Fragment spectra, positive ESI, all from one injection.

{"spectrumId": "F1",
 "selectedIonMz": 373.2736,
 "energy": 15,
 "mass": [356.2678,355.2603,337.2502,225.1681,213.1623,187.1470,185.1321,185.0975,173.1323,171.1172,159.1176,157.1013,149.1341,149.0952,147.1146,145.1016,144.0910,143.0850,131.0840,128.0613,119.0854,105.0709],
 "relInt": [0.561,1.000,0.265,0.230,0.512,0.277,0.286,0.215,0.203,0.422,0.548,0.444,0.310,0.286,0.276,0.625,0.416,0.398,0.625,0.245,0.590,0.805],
 "ion": ["","","C24H33O+ (2 H2O lost)","","C16H21+","C14H19+","C14H17+","C13H13O+","C13H17+","C13H15+","C12H15+","C12H13+","","C10H13O+","","C11H13+","","C11H11+","","","C9H11+","C8H9+"]}
-> Composition C24H37O3+; not identified further. Class: Steroids and steroid derivatives. Eluted at 6.8 min.

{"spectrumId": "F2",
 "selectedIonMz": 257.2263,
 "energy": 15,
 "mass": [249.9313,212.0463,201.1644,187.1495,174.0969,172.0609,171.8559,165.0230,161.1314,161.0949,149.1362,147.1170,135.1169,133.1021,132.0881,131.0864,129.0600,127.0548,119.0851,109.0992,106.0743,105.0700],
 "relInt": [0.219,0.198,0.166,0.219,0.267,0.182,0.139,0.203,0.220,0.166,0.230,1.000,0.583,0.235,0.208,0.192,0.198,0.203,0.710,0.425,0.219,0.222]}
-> Best ion formula, uncertain: C19H29+. Much of the strong signal is not assigned to this ion. Eluted at 6.9 min.

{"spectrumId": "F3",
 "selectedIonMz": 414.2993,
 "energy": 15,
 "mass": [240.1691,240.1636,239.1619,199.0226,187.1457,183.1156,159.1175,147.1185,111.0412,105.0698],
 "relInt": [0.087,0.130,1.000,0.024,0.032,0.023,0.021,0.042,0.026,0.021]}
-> Composition C26H40NO3+; not identified further. This scan alone may not settle the call. Eluted at 7.0 min.

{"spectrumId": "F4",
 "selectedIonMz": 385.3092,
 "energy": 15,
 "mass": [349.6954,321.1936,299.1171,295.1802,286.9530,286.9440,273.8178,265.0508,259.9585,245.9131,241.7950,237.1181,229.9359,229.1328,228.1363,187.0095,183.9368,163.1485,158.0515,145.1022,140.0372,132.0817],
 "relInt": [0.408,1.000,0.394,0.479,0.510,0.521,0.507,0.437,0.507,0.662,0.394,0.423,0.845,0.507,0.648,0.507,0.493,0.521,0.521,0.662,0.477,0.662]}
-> Composition C26H41O2+; not identified further. This scan alone may not settle the call. Much of the strong signal is not assigned to this ion. Eluted at 6.9 min.

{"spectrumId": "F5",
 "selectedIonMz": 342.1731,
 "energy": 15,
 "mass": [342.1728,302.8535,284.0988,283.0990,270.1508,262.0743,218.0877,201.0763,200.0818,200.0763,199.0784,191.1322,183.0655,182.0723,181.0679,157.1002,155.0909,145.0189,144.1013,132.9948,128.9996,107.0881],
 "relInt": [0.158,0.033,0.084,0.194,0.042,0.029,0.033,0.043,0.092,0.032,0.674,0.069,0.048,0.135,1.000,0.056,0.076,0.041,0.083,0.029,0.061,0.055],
 "ion": ["precursor","","","C14H19O4S+ (C3H9N lost)","","","","","","","C10H15O2S+","","C9H11O4+","","C10H13OS+","C12H13+","","","C7H14NO2+","","C5H5O2S+",""]}
-> Best ion formula, uncertain: C17H28NO4S+. Eluted at 6.8 min.

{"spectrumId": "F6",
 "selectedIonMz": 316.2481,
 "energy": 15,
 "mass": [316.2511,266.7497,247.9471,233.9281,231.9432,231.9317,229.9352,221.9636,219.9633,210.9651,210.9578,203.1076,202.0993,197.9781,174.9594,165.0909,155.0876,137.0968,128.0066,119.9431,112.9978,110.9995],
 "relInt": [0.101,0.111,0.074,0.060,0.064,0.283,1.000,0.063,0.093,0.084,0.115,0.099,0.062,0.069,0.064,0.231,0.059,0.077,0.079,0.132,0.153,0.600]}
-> Best ion formula, uncertain: C17H34NO4+. Much of the strong signal is not assigned to this ion. Eluted at 6.8 min.

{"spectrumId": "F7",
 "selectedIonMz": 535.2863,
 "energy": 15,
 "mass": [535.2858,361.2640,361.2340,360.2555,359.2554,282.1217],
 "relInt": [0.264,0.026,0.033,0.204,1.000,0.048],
 "ion": ["precursor","","","","C21H36NaO3+",""]}
-> Likely formula C27H44O9 ([M+Na]+, ion C27H44NaO9+). Class: Steroids and steroid derivatives. This scan alone may not settle the call. Eluted at 6.9 min.
Structure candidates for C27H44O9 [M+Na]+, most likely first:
Pregnanetriol 3a-O-b-glucuronide, CC(O)C1(O)CCC2C3CCC4CC(OC5OC(C(=O)O)C(O)C(O)C5O)CCC4(C)C3CCC21C (8%)
CC(O)C1CCC2C3CC(O)C4CC(OC5OC(C(=O)O)C(O)C(O)C5O)CCC4(C)C3CCC12C (4%)
something else (88%)

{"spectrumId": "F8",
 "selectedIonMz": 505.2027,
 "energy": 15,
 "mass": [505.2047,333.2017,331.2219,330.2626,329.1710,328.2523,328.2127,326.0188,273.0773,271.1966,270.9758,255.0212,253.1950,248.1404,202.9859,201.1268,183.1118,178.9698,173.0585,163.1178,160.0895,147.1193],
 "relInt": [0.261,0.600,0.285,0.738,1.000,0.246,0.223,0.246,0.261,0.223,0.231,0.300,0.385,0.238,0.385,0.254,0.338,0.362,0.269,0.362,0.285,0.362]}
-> Composition C24H34NaO10+; not identified further. This scan alone may not settle the call. Much of the strong signal is not assigned to this ion. Eluted at 6.8 min.

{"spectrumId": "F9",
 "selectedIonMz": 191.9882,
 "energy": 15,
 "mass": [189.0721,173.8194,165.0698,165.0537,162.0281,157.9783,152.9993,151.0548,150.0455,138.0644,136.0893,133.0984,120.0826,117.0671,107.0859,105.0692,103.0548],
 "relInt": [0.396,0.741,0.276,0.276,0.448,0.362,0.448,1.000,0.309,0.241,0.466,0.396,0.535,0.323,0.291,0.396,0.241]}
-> Not annotated. Eluted at 6.9 min.

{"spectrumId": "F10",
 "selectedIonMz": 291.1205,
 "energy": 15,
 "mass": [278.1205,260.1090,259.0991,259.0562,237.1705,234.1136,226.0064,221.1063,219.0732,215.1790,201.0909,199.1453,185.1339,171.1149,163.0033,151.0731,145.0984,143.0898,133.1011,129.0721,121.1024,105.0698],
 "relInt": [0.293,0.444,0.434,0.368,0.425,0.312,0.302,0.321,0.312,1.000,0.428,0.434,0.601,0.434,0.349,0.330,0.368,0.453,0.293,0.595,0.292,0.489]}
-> Fragments with one fitting formula: 133.1011 C10H13+, 121.1024 C9H13+, 105.0698 C8H9+. Eluted at 7.0 min.

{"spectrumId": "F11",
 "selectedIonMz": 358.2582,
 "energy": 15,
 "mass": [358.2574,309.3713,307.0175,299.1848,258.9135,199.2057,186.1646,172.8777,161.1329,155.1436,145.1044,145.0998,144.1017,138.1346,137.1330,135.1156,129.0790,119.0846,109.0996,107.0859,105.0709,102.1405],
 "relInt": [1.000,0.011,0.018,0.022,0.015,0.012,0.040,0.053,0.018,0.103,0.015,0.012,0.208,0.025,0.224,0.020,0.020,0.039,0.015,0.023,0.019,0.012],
 "ion": ["precursor","","","C16H27O5+ (C3H9N lost)","","C13H27O+","","","C12H17+","C10H19O+","","","C7H14NO2+","","C10H17+","C10H15+","","C9H11+","","C8H11+","C8H9+",""]}
-> Likely formula C19H35NO5 ([M+H]+, ion C19H36NO5+). Eluted at 6.8 min.

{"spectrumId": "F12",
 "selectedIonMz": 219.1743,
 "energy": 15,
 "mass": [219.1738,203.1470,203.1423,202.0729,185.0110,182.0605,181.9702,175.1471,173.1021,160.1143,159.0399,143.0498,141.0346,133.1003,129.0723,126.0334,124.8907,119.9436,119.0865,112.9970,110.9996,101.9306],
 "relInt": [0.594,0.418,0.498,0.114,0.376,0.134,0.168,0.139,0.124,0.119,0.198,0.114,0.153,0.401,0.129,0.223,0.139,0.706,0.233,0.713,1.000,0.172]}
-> Best ion formula, uncertain: C15H23O+. Much of the strong signal is not assigned to this ion. Eluted at 6.9 min.

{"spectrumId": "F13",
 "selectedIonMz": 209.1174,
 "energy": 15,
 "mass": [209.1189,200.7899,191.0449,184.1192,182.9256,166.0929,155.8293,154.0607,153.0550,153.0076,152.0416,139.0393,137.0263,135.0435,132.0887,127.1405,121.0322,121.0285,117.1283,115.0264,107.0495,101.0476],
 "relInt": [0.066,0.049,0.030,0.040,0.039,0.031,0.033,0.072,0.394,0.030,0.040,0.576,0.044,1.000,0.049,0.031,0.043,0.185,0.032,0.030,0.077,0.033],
 "ion": ["precursor","","","","","","","","C8H9O3+ (C4H8 lost)","","","C7H7O3+ (C5H10 lost)","","C8H7O2+ (C4H10O lost)","","","","C7H5O2+ (C5H12O lost)","","","C7H7O+",""]}
-> Likely formula C12H16O3 ([M+H]+, ion C12H17O3+). Eluted at 7.0 min.

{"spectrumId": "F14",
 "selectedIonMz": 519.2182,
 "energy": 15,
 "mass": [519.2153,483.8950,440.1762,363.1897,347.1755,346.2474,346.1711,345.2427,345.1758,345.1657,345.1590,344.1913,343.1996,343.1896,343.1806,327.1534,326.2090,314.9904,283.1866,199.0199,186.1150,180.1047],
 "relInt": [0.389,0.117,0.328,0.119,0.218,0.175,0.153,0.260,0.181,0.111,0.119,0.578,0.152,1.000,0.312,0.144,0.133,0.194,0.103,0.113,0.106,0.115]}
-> Composition C25H36NaO10+; not identified further. This scan alone may not settle the call. Eluted at 6.9 min.

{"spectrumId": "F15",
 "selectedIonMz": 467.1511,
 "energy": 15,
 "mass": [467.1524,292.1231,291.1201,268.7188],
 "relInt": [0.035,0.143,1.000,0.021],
 "ion": ["precursor","","C14H20NaO5+",""]}
-> Best ion formula, uncertain: C20H28NaO11+. Eluted at 7.0 min.

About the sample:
MS platform: Waters SYNAPT G2-S
